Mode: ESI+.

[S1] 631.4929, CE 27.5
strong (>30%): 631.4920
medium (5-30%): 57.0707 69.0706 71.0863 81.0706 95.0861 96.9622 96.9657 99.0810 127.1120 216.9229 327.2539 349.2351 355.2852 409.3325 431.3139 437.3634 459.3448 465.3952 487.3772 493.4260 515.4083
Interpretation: Ion C37H68NaO6+, likely [M+Na]+ of C37H68O6; structure open. A better scan would help confirm this. The spectrum may be mixed. tR 12.3 min.
Fragment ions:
- 631.4920 C37H68NaO6+ precursor
- 515.4083 C31H56NaO4+ (C6H12O2 lost)
- 487.3772 C29H52NaO4+ (C8H16O2 lost)
- 431.3139 C25H44NaO4+
- 409.3325 C25H45O4+
- 355.2852 C21H39O4+
- 327.2539 C19H35O4+
- 127.1120 C8H15O+
- 99.0810 C6H11O+
- 95.0861 C7H11+
- 81.0706 C6H9+
- 71.0863 C5H11+
- 69.0706 C5H9+
- 57.0707 C4H9+

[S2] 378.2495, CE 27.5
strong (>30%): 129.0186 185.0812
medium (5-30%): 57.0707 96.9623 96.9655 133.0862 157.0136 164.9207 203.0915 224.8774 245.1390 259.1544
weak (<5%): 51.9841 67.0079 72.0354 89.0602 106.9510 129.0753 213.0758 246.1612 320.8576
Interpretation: Likely Tributyl citrate, CCCCOC(=O)CC(O)(CC(=O)OCCCC)C(=O)OCCCC (C18H32O7, [M+NH4]+). Likely class: Carboxylic acids and derivatives. tR 12.4 min.
Fragment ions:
- 259.1544 C13H23O5+ (C5H13NO2 lost)
- 245.1390 C12H21O5+ (C6H15NO2 lost)
- 203.0915 C9H15O5+ (C9H21NO2 lost)
- 185.0812 C9H13O4+ (C9H23NO3 lost)
- 157.0136 C6H5O5+
- 133.0862 C6H13O3+
- 129.0186 C5H5O4+
- 89.0602 C4H9O2+
- 57.0707 C4H9+
Structure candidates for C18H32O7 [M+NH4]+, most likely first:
- Tributyl citrate, CCCCOC(=O)CC(O)(CC(=O)OCCCC)C(=O)OCCCC 72%
- tris(2-methylpropyl) 2-hydroxypropane-1,2,3-tricarboxylate, CC(C)COC(=O)CC(O)(CC(=O)OCC(C)C)C(=O)OCC(C)C 5%
- dibutyl 2-(1-butylperoxyethenyl)-2-hydroxybutanedioate, C=C(OOCCCC)C(O)(CC(=O)OCCCC)C(=O)OCCCC 3%
- other 20%

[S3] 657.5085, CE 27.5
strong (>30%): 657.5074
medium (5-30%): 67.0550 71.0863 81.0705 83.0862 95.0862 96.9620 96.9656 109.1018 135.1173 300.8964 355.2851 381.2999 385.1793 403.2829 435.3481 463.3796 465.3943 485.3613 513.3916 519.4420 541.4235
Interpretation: Tentative composition C39H70NaO6+. tR 12.4 min.
Fragment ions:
- 657.5074 C39H70NaO6+ precursor
- 541.4235 C33H58NaO4+ (C6H12O2 lost)
- 485.3613 C29H50NaO4+ (C10H20O2 lost)
- 465.3943 C27H54NaO4+ (C12H16O2 lost)
- 403.2829 C23H40NaO4+
- 381.2999 C21H42NaO4+
- 355.2851 C21H39O4+
- 109.1018 C8H13+
- 95.0862 C7H11+
- 83.0862 C6H11+
- 81.0705 C6H9+
- 71.0863 C5H11+
- 67.0550 C5H7+

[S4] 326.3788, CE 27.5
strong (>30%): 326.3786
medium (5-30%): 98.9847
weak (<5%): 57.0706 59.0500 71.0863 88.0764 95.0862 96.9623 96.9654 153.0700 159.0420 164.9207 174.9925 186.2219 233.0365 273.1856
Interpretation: Tentative composition C22H48N+. tR 12.4 min.

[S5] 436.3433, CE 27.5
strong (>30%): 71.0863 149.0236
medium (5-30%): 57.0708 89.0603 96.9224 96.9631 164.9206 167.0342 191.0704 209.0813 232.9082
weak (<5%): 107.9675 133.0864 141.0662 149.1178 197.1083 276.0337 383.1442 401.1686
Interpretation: Tentatively Diisononyl phthalate, CC(C)CCCCCCOC(=O)c1ccccc1C(=O)OCCCCCCC(C)C or a related isomer (C26H42O4, [M+NH4]+). tR 12.4 min.
Fragment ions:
- 209.0813 C11H13O4+
- 191.0704 C11H11O3+
- 167.0342 C8H7O4+
- 149.0236 C8H5O3+
- 71.0863 C5H11+
- 57.0708 C4H9+
Structure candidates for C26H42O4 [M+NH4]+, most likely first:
- Diisononyl phthalate, CC(C)CCCCCCOC(=O)c1ccccc1C(=O)OCCCCCCC(C)C 27%
- 3-O-pentadecyl 1-O-propyl benzene-1,3-dicarboxylate, CCCCCCCCCCCCCCCOC(=O)c1cccc(C(=O)OCCC)c1 3%
- Dinonyl phthalate, CCCCCCCCCOC(=O)c1ccccc1C(=O)OCCCCCCCCC 3%
- Octyl decyl phthalate, CCCCCCCCCCOC(=O)c1ccccc1C(=O)OCCCCCCCC 3%
- other 64%

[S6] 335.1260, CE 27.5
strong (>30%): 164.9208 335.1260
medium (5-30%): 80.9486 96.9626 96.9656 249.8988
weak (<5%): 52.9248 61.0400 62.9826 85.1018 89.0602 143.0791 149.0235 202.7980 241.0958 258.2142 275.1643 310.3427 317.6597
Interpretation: Ion formula C19H20NaO4+; adduct and structure open. This ion alone may not settle the call. tR 12.5 min.

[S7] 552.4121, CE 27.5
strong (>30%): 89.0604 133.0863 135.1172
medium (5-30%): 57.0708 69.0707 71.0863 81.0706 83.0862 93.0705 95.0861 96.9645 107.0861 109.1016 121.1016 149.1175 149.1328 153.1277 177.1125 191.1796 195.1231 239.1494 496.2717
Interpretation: Tentative composition C28H58NO9+. tR 12.4 min.
Fragment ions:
- 239.1494 C10H23O6+
- 195.1231 C8H19O5+
- 191.1796 C14H23+
- 177.1125 C8H17O4+
- 153.1277 C10H17O+
- 133.0863 C6H13O3+
- 109.1016 C8H13+
- 107.0861 C8H11+
- 95.0861 C7H11+
- 93.0705 C7H9+
- 89.0604 C4H9O2+
- 83.0862 C6H11+
- 81.0706 C6H9+
- 71.0863 C5H11+
- 69.0707 C5H9+
- 57.0708 C4H9+

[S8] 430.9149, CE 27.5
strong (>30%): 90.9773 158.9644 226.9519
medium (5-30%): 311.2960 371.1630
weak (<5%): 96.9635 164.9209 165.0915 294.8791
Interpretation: Probably not a sample metabolite as such: salt cluster ion, C6H6O12Na7+. tR 12.4 min.

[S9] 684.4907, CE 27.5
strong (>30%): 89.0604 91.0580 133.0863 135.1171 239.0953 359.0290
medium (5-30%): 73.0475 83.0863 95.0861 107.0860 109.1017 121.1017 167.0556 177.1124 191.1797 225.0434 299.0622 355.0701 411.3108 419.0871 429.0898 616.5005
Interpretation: Tentative composition C34H70NO12+. The call may need more than this one scan. The spectrum may be mixed. tR 12.4 min.
Fragment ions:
- 299.0622 C9H15O11+
- 239.0953 C15H13NO2+•
- 191.1797 C14H23+
- 177.1124 C8H17O4+
- 167.0556 C5H11O6+
- 133.0863 C6H13O3+
- 109.1017 C8H13+
- 107.0860 C8H11+
- 95.0861 C7H11+
- 89.0604 C4H9O2+
- 83.0863 C6H11+

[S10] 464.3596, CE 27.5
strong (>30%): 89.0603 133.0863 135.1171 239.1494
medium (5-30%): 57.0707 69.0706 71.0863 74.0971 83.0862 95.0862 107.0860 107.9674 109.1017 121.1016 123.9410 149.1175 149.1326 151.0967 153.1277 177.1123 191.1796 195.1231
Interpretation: Tentative composition C24H50NO7+. The call may need more than this one scan. tR 12.4 min.
Fragment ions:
- 239.1494 C10H23O6+
- 195.1231 C8H19O5+
- 191.1796 C14H23+
- 153.1277 C10H17O+
- 151.0967 C6H15O4+
- 109.1017 C8H13+
- 107.0860 C8H11+
- 95.0862 C7H11+
- 83.0862 C6H11+
- 71.0863 C5H11+
- 69.0706 C5H9+
- 57.0707 C4H9+
Structure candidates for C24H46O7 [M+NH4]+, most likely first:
- Tetraethylene glycol di(2-ethylhexanoate), CCCCC(CC)C(=O)OCCOCCOCCOCCOC(=O)C(CC)CCCC 48%
- 2-[2-[2-(2-octanoyloxyethoxy)ethoxy]ethoxy]ethyl octanoate, CCCCCCCC(=O)OCCOCCOCCOCCOC(=O)CCCCCCC 3%
- other 49%

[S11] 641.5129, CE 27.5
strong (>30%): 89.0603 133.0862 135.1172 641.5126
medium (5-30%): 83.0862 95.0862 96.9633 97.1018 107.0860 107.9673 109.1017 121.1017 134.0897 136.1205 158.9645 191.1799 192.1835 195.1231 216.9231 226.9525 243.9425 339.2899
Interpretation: Ion C39H70NaO5+, likely [M+Na]+ of C39H70O5; structure open. tR 12.5 min.
Fragment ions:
- 641.5126 C39H70NaO5+ precursor
- 195.1231 C8H19O5+
- 191.1799 C14H23+
- 109.1017 C8H13+
- 107.0860 C8H11+
- 97.1018 C7H13+
- 95.0862 C7H11+
- 83.0862 C6H11+

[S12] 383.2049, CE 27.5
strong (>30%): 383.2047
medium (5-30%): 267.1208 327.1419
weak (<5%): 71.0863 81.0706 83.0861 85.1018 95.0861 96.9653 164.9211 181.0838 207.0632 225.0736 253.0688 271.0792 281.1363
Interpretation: Likely Tributyl citrate, CCCCOC(=O)CC(O)(CC(=O)OCCCC)C(=O)OCCCC (C18H32O7, [M+Na]+). tR 12.4 min.
Fragment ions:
- 383.2047 C18H32NaO7+ precursor
- 327.1419 C14H24NaO7+ (C4H8 lost)
- 267.1208 C12H20NaO5+ (C6H12O2 lost)
- 207.0632 C9H12NaO4+ (C9H20O3 lost)
- 95.0861 C7H11+
- 85.1018 C6H13+
- 81.0706 C6H9+
- 71.0863 C5H11+
Structure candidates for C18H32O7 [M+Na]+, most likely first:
- Tributyl citrate, CCCCOC(=O)CC(O)(CC(=O)OCCCC)C(=O)OCCCC 89%
- tris(2-methylpropyl) 2-hydroxypropane-1,2,3-tricarboxylate, CC(C)COC(=O)CC(O)(CC(=O)OCC(C)C)C(=O)OCC(C)C 6%
- other 5%

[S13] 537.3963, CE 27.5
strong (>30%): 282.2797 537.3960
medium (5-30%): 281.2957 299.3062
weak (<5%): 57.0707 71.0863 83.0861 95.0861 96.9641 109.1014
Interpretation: Ranked ion formulas (unconfirmed): C26H58N4O3PS+ (88% of fragment height). The spectrum may be mixed. tR 12.4 min.

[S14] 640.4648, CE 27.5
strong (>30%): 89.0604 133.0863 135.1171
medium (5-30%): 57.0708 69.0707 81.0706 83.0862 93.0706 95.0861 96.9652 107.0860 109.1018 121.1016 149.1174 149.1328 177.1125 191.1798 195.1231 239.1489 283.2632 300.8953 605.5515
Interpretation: Tentative composition C32H66NO11+. The call may need more than this one scan. tR 12.5 min.
Fragment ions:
- 195.1231 C8H19O5+
- 191.1798 C14H23+
- 177.1125 C8H17O4+
- 133.0863 C6H13O3+
- 109.1018 C8H13+
- 107.0860 C8H11+
- 95.0861 C7H11+
- 93.0706 C7H9+
- 89.0604 C4H9O2+
- 83.0862 C6H11+
- 81.0706 C6H9+
- 69.0707 C5H9+
- 57.0708 C4H9+

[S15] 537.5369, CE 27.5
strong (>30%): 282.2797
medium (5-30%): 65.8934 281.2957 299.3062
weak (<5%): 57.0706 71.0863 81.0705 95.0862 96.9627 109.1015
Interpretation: [M+H]+ of C34H68N2O2; probably N-[2-(hexadecanoylamino)ethyl]hexadecanamide, CCCCCCCCCCCCCCCC(=O)NCCNC(=O)CCCCCCCCCCCCCCC or a near isomer. Likely class: Fatty Acyls. The spectrum may be mixed. tR 12.4 min.
Fragment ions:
- 299.3062 C18H39N2O+
- 282.2797 C18H36NO+
- 281.2957 C18H37N2+
Structure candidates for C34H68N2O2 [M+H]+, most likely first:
- N-[2-(hexadecanoylamino)ethyl]hexadecanamide, CCCCCCCCCCCCCCCC(=O)NCCNC(=O)CCCCCCCCCCCCCCC 72%
- 2-hexyl-N-[2-(2-hexyldecanoylamino)ethyl]decanamide, CCCCCCCCC(CCCCCC)C(=O)NCCNC(=O)C(CCCCCC)CCCCCCCC 4%
- other 24%

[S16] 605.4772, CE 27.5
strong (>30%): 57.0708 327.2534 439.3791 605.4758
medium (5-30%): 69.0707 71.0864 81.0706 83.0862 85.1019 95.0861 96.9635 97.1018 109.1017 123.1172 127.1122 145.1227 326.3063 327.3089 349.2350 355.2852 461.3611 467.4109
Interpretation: Ion C35H66NaO6+, likely [M+Na]+ of C35H66O6; structure open. tR 12.3 min.
Fragment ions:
- 605.4758 C35H66NaO6+ precursor
- 461.3611 C27H50NaO4+ (C8H16O2 lost)
- 355.2852 C21H39O4+
- 327.2534 C17H36NaO4+
- 145.1227 C8H17O2+
- 127.1122 C8H15O+
- 109.1017 C8H13+
- 97.1018 C7H13+
- 95.0861 C7H11+
- 85.1019 C6H13+
- 83.0862 C6H11+
- 81.0706 C6H9+
- 71.0864 C5H11+
- 69.0707 C5H9+
- 57.0708 C4H9+

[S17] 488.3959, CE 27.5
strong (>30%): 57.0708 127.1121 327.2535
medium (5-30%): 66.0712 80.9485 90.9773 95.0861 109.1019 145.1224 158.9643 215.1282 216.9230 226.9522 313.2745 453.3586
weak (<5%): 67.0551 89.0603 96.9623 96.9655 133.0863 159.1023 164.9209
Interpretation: Tentative composition C27H54NO6+. tR 12.4 min.
Fragment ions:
- 453.3586 C27H49O5+ (H2O + NH3 lost)
- 327.2535 C19H35O4+ (C8H19NO2 lost)
- 313.2745 C19H37O3+ (C8H17NO3 lost)
- 215.1282 C11H19O4+
- 145.1224 C8H17O2+
- 127.1121 C8H15O+
- 109.1019 C8H13+
- 95.0861 C7H11+
- 57.0708 C4H9+

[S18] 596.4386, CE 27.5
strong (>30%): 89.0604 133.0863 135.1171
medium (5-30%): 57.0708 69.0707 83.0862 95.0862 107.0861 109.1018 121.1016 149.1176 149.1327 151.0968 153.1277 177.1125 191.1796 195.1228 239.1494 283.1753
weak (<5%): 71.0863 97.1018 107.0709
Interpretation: Tentative composition C30H62NO10+. tR 12.5 min.
Fragment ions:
- 239.1494 C10H23O6+
- 195.1228 C8H19O5+
- 191.1796 C14H23+
- 177.1125 C8H17O4+
- 153.1277 C10H17O+
- 151.0968 C6H15O4+
- 133.0863 C6H13O3+
- 109.1018 C8H13+
- 107.0861 C8H11+
- 107.0709 C4H11O3+
- 97.1018 C7H13+
- 95.0862 C7H11+
- 89.0604 C4H9O2+
- 83.0862 C6H11+
- 71.0863 C5H11+
- 69.0707 C5H9+
- 57.0708 C4H9+

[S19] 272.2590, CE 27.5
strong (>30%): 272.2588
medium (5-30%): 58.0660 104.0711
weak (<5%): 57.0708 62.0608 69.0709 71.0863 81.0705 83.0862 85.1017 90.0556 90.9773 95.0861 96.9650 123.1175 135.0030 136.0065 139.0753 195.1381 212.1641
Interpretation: Tentatively 2-(Dodecyldimethylammonio)acetate, CCCCCCCCCCCC[N+](C)(C)CC(=O)[O-] or a related isomer (C16H33NO2, [M+H]+). tR 12.5 min.
Fragment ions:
- 272.2588 C16H34NO2+ precursor
- 104.0711 C4H10NO2+ (C12H24 lost)
- 95.0861 C7H11+ (C9H23NO2 lost)
- 90.0556 C3H8NO2+ (C13H26 lost)
- 85.1017 C6H13+ (C10H21NO2 lost)
- 81.0705 C6H9+ (C10H25NO2 lost)
- 71.0863 C5H11+
- 58.0660 C3H8N+
- 57.0708 C4H9+
Structure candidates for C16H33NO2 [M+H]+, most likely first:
- 2-(Dodecyldimethylammonio)acetate, CCCCCCCCCCCC[N+](C)(C)CC(=O)[O-] 70%
- other 30%

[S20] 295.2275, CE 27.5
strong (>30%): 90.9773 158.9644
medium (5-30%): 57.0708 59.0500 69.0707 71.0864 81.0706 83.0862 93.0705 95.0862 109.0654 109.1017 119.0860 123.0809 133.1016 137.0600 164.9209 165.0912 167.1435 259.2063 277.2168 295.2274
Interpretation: Ion C18H31O3+, likely [M+H]+ of C18H30O3; structure open. tR 12.5 min.
Fragment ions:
- 295.2274 C18H31O3+ precursor
- 277.2168 C18H29O2+ (H2O lost)
- 259.2063 C18H27O+ (2 H2O lost)
- 167.1435 C11H19O+ (C7H12O2 lost)
- 165.0912 C10H13O2+ (C8H18O lost)
- 137.0600 C8H9O2+ (C10H22O lost)
- 133.1016 C10H13+ (C8H18O3 lost)
- 123.0809 C8H11O+ (C10H20O2 lost)
- 119.0860 C9H11+ (C9H20O3 lost)
- 109.1017 C8H13+ (C10H18O3 lost)
- 109.0654 C7H9O+ (C11H22O2 lost)
- 95.0862 C7H11+
- 93.0705 C7H9+
- 83.0862 C6H11+
- 81.0706 C6H9+
- 71.0864 C5H11+
- 69.0707 C5H9+
- 59.0500 C3H7O+
- 57.0708 C4H9+

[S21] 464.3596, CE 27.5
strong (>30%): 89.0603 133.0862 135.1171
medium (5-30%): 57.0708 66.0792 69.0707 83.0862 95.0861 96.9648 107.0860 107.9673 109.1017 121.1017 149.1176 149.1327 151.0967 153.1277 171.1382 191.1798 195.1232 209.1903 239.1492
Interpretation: Tentative composition C24H50NO7+. The call may need more than this one scan. tR 12.5 min.
Fragment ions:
- 239.1492 C10H23O6+
- 209.1903 C14H25O+
- 195.1232 C8H19O5+
- 191.1798 C14H23+
- 171.1382 C10H19O2+
- 153.1277 C10H17O+
- 151.0967 C6H15O4+
- 109.1017 C8H13+
- 107.0860 C8H11+
- 95.0861 C7H11+
- 83.0862 C6H11+
- 69.0707 C5H9+
- 57.0708 C4H9+
Structure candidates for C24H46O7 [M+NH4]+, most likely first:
- Tetraethylene glycol di(2-ethylhexanoate), CCCCC(CC)C(=O)OCCOCCOCCOCCOC(=O)C(CC)CCCC 48%
- 2-[2-[2-(2-octanoyloxyethoxy)ethoxy]ethoxy]ethyl octanoate, CCCCCCCC(=O)OCCOCCOCCOCCOC(=O)CCCCCCC 3%
- other 49%

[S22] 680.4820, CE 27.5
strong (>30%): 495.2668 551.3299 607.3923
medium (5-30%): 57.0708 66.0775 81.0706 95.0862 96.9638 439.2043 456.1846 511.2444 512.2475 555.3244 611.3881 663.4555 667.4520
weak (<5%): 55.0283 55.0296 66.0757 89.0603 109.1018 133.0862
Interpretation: Tentatively Tris(2,4-di-tert-butylphenyl)phosphate, CC(C)(C)c1ccc(OP(=O)(Oc2ccc(C(C)(C)C)cc2C(C)(C)C)Oc2ccc(C(C)(C)C)cc2C(C)(C)C)c(C(C)(C)C)c1 (C42H63O4P, [M+NH4]+). tR 12.5 min.
Fragment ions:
- 663.4555 C42H64O4P+ (NH3 lost)
- 607.3923 C38H56O4P+ (C4H11N lost)
- 551.3299 C34H48O4P+ (C8H19N lost)
- 495.2668 C30H40O4P+ (C12H27N lost)
- 439.2043 C26H32O4P+
- 109.1018 C8H13+
- 95.0862 C7H11+
- 81.0706 C6H9+
- 57.0708 C4H9+
Structure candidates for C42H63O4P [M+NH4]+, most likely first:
- Tris(2,4-di-tert-butylphenyl)phosphate, CC(C)(C)c1ccc(OP(=O)(Oc2ccc(C(C)(C)C)cc2C(C)(C)C)Oc2ccc(C(C)(C)C)cc2C(C)(C)C)c(C(C)(C)C)c1 53%
- other 47%

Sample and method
Sample origin: Homo sapiens
Instrument: Thermo Q Exactive Orbitrap
This injection: clinical group: healthy; material: adipose tissue; extract: hexane phase (neutral lipids); chromatography: Reversed phase; Thermo Accucore C18 (150 x 2.1mm,2.6um); extraction phase: HEX; sample source: Gluteal WAT
Study: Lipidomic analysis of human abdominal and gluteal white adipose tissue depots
